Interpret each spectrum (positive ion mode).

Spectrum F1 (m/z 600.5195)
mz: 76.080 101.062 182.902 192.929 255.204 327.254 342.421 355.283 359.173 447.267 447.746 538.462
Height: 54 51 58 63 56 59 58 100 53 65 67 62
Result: Best ion formula, uncertain: C35H70NO6+. Much of the strong signal is not assigned to this ion. Retention time: 2.1 min.

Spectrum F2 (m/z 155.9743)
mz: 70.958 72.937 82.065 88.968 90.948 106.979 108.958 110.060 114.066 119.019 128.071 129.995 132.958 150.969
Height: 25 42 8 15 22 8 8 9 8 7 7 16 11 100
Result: Likely inorganic or metal-containing ion. (p = 0.80). Retention time: 2.0 min.

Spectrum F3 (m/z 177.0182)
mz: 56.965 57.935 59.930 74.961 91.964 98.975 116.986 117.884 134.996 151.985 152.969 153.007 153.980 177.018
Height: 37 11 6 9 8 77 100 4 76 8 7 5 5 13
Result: Likely inorganic or metal-containing ion. (p = 0.80). Retention time: 0.9 min.

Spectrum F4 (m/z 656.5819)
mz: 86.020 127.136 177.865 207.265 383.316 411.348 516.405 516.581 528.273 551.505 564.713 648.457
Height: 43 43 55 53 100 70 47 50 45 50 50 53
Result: Ion formula C39H78NO6+; adduct and structure open. Retention time: 0.1 min.

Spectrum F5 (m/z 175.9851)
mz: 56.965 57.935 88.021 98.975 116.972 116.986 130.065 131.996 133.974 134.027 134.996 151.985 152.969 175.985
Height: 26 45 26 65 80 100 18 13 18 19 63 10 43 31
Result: Likely inorganic or metal-containing ion. (p = 0.80). Retention time: 2.3 min.

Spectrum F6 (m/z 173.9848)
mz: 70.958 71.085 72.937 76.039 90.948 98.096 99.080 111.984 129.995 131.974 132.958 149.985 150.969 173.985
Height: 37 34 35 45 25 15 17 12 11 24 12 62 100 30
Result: Likely inorganic or metal-containing ion. (p = 0.80). Retention time: 1.5 min.

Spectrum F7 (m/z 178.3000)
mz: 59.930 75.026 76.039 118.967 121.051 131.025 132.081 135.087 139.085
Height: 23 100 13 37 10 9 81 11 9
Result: No formula scored well. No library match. Retention time: 0.2 min.

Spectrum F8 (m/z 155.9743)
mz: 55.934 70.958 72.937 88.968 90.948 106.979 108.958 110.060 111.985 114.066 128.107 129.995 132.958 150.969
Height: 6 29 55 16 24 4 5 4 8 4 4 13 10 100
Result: Likely inorganic or metal-containing ion. (p = 0.80). Retention time: 0.9 min.

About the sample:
MS platform: Orbitrap Fusion Lumos
Run details: method: C18 reverse phase, positive ESI, Orbitrap Fusion Lumos; run type: blank
Project: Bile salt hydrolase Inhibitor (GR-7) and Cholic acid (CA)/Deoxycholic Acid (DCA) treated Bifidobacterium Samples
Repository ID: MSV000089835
